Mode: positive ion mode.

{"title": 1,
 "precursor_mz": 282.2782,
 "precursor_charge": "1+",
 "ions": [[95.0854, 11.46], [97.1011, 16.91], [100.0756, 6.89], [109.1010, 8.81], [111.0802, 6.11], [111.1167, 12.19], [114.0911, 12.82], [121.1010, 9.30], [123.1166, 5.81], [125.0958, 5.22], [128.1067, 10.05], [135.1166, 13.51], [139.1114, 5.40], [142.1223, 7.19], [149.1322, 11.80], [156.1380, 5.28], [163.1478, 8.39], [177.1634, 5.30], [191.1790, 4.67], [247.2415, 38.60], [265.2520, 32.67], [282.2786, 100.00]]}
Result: A weak lead: FA 18:1 amide, C18H35NO, [M+H]+. Confidence 0.50. Observed at 4983 s.
Fragment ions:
m/z 282.2786 C18H36NO+ (precursor)
m/z 265.2520 C18H33O+
m/z 247.2415 C18H31+
m/z 156.1380 C9H18NO+
m/z 149.1322 C11H17+
m/z 142.1223 C8H16NO+
m/z 139.1114 C9H15O+
m/z 135.1166 C10H15+
m/z 128.1067 C7H14NO+
m/z 125.0958 C8H13O+
m/z 123.1166 C9H15+
m/z 121.1010 C9H13+
m/z 114.0911 C6H12NO+
m/z 111.1167 C8H15+
m/z 111.0802 C7H11O+
m/z 109.1010 C8H13+
m/z 100.0756 C5H10NO+
m/z 97.1011 C7H13+
m/z 95.0854 C7H11+

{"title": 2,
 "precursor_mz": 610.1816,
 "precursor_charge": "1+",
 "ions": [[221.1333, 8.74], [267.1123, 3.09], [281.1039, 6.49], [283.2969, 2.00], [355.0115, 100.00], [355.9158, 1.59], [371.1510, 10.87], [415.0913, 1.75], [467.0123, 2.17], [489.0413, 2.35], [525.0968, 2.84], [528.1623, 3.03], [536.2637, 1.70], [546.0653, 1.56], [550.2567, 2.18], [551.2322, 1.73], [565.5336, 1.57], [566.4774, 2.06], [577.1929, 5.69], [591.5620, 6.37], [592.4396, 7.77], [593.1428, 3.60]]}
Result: Reads as siloxane background ion. This scan alone may not settle the call. Confidence 0.93. Observed at 4973 s.

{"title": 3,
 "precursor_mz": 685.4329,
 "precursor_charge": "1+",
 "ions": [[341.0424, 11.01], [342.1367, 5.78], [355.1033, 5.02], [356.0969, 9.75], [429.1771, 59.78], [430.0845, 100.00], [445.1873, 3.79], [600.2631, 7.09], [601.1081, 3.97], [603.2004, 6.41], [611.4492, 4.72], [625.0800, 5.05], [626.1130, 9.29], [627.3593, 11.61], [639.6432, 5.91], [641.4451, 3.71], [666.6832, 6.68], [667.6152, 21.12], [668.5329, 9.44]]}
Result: Ion formula C42H63NaO4P+; adduct and structure open. This ion alone may not settle the call. Observed at 4964 s.

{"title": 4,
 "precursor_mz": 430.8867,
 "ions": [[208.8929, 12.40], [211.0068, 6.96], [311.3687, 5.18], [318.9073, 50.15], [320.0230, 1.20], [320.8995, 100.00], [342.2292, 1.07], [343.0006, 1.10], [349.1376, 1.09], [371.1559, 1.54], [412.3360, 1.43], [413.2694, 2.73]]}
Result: Reads as inorganic or metal-containing ion. Confidence 0.80. Observed at 4987 s.

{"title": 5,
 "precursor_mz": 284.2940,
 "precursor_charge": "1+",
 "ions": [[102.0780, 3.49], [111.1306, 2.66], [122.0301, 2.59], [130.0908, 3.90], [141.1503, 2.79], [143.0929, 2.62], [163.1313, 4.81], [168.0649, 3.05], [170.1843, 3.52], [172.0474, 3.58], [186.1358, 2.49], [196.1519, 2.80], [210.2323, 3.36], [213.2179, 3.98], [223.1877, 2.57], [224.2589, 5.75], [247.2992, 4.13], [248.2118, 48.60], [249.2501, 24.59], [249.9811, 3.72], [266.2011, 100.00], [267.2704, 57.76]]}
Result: Ion formula probably C18H38NO+. Observed at 4985 s.

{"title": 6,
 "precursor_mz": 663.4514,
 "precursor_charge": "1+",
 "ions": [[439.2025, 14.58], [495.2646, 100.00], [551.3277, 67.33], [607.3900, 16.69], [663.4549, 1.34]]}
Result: Likely Tris(2,4-di-tert-butylphenyl)phosphate, CC(C)(C)c1ccc(OP(=O)(Oc2ccc(C(C)(C)C)cc2C(C)(C)C)Oc2ccc(C(C)(C)C)cc2C(C)(C)C)c(C(C)(C)C)c1 (C42H63O4P, [M+H]+). Likely class: Organic phosphoric acids and derivatives. Confidence 0.80. Observed at 4985 s.
Ranked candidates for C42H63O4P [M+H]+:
Tris(2,4-di-tert-butylphenyl)phosphate, CC(C)(C)c1ccc(OP(=O)(Oc2ccc(C(C)(C)C)cc2C(C)(C)C)Oc2ccc(C(C)(C)C)cc2C(C)(C)C)c(C(C)(C)C)c1: 80%
tris(3,5-ditert-butylphenyl) phosphate, CC(C)(C)c1cc(OP(=O)(Oc2cc(C(C)(C)C)cc(C(C)(C)C)c2)Oc2cc(C(C)(C)C)cc(C(C)(C)C)c2)cc(C(C)(C)C)c1: 4%
not listed: 16%
Fragment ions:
m/z 663.4549 C42H64O4P+ (precursor)
m/z 607.3900 C38H56O4P+
m/z 551.3277 C34H48O4P+
m/z 495.2646 C30H40O4P+
m/z 439.2025 C26H32O4P+

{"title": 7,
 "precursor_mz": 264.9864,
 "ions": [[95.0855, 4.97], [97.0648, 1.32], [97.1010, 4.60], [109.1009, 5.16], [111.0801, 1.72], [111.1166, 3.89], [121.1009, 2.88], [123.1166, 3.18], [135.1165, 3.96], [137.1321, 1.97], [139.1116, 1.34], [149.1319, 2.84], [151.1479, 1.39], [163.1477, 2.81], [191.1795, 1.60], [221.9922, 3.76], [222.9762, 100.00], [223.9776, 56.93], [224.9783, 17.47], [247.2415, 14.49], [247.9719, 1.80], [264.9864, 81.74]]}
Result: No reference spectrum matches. Formula: undetermined. Mass differences fit C2H2O to 222.9762. Observed at 4978 s.

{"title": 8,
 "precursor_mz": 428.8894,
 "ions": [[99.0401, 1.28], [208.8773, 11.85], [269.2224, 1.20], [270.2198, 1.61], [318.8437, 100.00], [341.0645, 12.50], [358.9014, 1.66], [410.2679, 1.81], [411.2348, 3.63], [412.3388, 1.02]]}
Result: Ion formula C9H16Cl6O4P+; adduct and structure open. This scan alone may not settle the call. Observed at 4962 s.

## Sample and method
Source: Mus musculus
Instrument: LTQ Orbitrap Velos
Sample: extract: MPLEx chloroform/methanol, lipid phase; treatment: wild-type West Nile virus; material: brain cortex; strain: C57BL/6J; method: LC-MS/MS lipidomics, positive mode, C18 150 mm; time: 1 days
Data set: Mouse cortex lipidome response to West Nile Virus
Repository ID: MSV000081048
